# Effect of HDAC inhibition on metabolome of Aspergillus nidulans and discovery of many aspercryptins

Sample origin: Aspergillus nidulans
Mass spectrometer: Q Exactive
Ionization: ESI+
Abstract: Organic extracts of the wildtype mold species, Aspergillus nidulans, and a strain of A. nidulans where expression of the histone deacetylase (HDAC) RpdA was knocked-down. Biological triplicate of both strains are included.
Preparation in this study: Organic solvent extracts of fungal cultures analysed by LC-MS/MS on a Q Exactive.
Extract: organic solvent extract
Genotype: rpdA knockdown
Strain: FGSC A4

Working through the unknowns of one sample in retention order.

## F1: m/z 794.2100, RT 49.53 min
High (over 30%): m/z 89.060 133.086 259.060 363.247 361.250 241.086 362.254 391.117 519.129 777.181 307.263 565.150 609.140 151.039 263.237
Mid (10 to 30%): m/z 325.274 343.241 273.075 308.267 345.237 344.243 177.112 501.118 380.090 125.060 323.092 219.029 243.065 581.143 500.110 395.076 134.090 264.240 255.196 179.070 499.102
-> Small ions: 125.060 C7H9O2+, 89.060 C4H9O2+. Possible markers: 89.060 (polyethylene glycol unit).

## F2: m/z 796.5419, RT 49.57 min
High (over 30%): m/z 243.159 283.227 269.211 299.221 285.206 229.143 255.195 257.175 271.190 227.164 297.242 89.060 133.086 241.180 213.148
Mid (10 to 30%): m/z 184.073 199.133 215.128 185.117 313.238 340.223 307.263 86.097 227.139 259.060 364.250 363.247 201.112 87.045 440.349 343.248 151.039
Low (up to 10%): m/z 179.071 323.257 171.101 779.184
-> Small ions: 89.060 C4H9O2+, 87.045 C4H7O2+, 86.097 C5H12N+. Possible markers: 89.060 (polyethylene glycol unit).

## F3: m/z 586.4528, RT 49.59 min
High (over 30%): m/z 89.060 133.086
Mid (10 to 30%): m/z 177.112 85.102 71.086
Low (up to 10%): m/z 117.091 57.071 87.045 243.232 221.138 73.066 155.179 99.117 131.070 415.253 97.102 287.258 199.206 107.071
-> Tentatively CCCCCCCCCCCOCCOCCOCCOCCOCCOCCOCCOCCOCCO or a related isomer (C29H60O10, [M+NH4]+). Likely class: Organooxygen compounds. Estimated probability 0.62.
Ranked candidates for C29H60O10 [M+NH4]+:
- CCCCCCCCCCCOCCOCCOCCOCCOCCOCCOCCOCCOCCO: 0.62
- none of these: 0.38
Peak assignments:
- 57.071 C4H9+
- 71.086 C5H11+
- 73.066 C4H9O+
- 85.102 C6H13+
- 87.045 C4H7O2+
- 89.060 C4H9O2+
- 99.117 C7H15+
- 117.091 C6H13O2+
- 131.070 C6H11O3+
- 133.086 C6H13O3+
- 155.179 C11H23+
- 177.112 C8H17O4+
- 221.138 C10H21O5+
- 243.232 C15H31O2+
- 415.253 C18H39O10+

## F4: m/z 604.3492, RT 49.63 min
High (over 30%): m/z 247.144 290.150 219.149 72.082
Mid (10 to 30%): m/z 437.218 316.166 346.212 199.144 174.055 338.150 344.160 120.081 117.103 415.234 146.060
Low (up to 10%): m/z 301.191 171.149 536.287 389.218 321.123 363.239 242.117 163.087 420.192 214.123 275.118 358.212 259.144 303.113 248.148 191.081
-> Tentatively Nidulanin A, C=CC(C)(C)Nc1ccccc1C(=O)CC1NC(=O)C(C(C)C)NC(=O)C(C(C)C)NC(=O)C(Cc2ccccc2)NC1=O or a related isomer (C34H45N5O5, [M+H]+). Estimated probability 0.51.
Ranked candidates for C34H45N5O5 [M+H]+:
- Nidulanin A, C=CC(C)(C)Nc1ccccc1C(=O)CC1NC(=O)C(C(C)C)NC(=O)C(C(C)C)NC(=O)C(Cc2ccccc2)NC1=O: 0.39
- C=CC(C)(C)Nc1ccccc1C(=O)CC1NC(=O)C(Cc2ccccc2)NC(=O)C(C(C)C)NC(=O)C(C(C)C)NC1=O: 0.16
- none of these: 0.45
Peak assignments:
- 72.082 C4H10N+
- 117.103 C5H13N2O+
- 120.081 C8H10N+
- 146.060 C9H8NO+
- 163.087 C9H11N2O+
- 171.149 C9H19N2O+
- 174.055 C10H8NO2+
- 199.144 C10H19N2O2+
- 214.123 C14H16NO+
- 219.149 C13H19N2O+
- 242.117 C15H16NO2+
- 247.144 C14H19N2O2+
- 275.118 C18H15N2O+
- 290.150 C15H20N3O3+
- 301.191 C18H25N2O2+
- 316.166 C17H22N3O3+
- 338.150 C19H20N3O3+
- 344.160 C18H22N3O4+
- 346.212 C19H28N3O3+
- 363.239 C19H31N4O3+
- 389.218 C20H29N4O4+
- 415.234 C22H31N4O4+
- 420.192 C24H26N3O4+
- 437.218 C24H29N4O4+
- 536.287 C29H38N5O5+ (C5H8 lost)

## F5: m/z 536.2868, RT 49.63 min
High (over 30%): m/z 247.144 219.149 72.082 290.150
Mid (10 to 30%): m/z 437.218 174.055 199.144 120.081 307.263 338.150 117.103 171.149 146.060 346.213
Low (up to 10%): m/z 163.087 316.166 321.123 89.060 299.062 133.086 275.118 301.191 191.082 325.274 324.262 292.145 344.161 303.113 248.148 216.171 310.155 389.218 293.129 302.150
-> Likely formula C29H37N5O5 ([M+H]+, ion C29H38N5O5+). Estimated probability 0.79.
Peak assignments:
- 72.082 C4H10N+
- 117.103 C5H13N2O+
- 120.081 C8H10N+
- 146.060 C9H8NO+
- 163.087 C9H11N2O+
- 171.149 C9H19N2O+
- 174.055 C10H8NO2+
- 191.082 C10H11N2O2+
- 199.144 C10H19N2O2+
- 219.149 C13H19N2O+
- 247.144 C14H19N2O2+
- 275.118 C18H15N2O+
- 290.150 C15H20N3O3+
- 292.145 C18H18N3O+
- 301.191 C18H25N2O2+
- 316.166 C17H22N3O3+
- 321.123 C19H17N2O3+
- 338.150 C19H20N3O3+
- 344.161 C18H22N3O4+
- 346.213 C19H28N3O3+
- 437.218 C24H29N4O4+ (C5H9NO lost)

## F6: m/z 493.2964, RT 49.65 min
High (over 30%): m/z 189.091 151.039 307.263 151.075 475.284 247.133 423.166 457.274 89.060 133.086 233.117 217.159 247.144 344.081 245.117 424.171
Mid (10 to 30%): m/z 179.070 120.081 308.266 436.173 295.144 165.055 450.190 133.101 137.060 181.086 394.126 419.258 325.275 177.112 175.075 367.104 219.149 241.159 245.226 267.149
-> Small ions: 133.101 C10H13+, 120.081 C8H10N+, 89.060 C4H9O2+. Possible markers: 120.081 (phenylalanine immonium), 89.060 (polyethylene glycol unit).

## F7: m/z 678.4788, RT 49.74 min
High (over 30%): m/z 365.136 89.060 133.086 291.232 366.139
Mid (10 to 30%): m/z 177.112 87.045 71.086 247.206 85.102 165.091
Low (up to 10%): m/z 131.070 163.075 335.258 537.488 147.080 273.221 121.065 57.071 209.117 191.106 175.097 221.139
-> The ion is C35H68NO11+. Estimated probability 0.99.
Peak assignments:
- 57.071 C4H9+
- 71.086 C5H11+
- 85.102 C6H13+
- 87.045 C4H7O2+
- 89.060 C4H9O2+
- 121.065 C8H9O+
- 131.070 C6H11O3+
- 133.086 C6H13O3+
- 147.080 C10H11O+
- 163.075 C10H11O2+
- 165.091 C10H13O2+
- 175.097 C8H15O4+
- 177.112 C8H17O4+
- 191.106 C12H15O2+
- 209.117 C12H17O3+
- 247.206 C17H27O+
- 291.232 C19H31O2+
- 335.258 C21H35O3+
- 537.488 C34H65O4+

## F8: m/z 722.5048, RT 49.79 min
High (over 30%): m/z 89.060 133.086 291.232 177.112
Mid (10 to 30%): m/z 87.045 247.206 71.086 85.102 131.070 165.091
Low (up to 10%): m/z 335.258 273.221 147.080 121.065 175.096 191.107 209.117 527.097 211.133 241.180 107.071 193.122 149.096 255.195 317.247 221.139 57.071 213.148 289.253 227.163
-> Tentatively CCCCCCCCCc1ccc(OCCOCCOCCOCCOCCOCCOCCOCCOCCOCCOCCO)cc1 or a related isomer (C37H68O12, [M+NH4]+). Likely class: Phenol ethers. Estimated probability 0.52.
Ranked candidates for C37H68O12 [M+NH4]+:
- CCCCCCCCCc1ccc(OCCOCCOCCOCCOCCOCCOCCOCCOCCOCCOCCO)cc1: 0.37
- CCCCCCC(C)(C)c1ccc(OCCOCCOCCOCCOCCOCCOCCOCCOCCOCCOCCO)cc1: 0.11
- CCC(C)CCC(CC)c1ccc(OCCOCCOCCOCCOCCOCCOCCOCCOCCOCCOCCO)cc1: 0.06
- none of these: 0.46
Peak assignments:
- 71.086 C5H11+
- 85.102 C6H13+
- 87.045 C4H7O2+
- 89.060 C4H9O2+
- 121.065 C8H9O+
- 131.070 C6H11O3+
- 133.086 C6H13O3+
- 147.080 C10H11O+
- 165.091 C10H13O2+
- 175.096 C8H15O4+
- 177.112 C8H17O4+
- 191.107 C12H15O2+
- 209.117 C12H17O3+
- 211.133 C12H19O3+
- 241.180 C14H25O3+
- 247.206 C17H27O+
- 273.221 C19H29O+
- 291.232 C19H31O2+
- 335.258 C21H35O3+
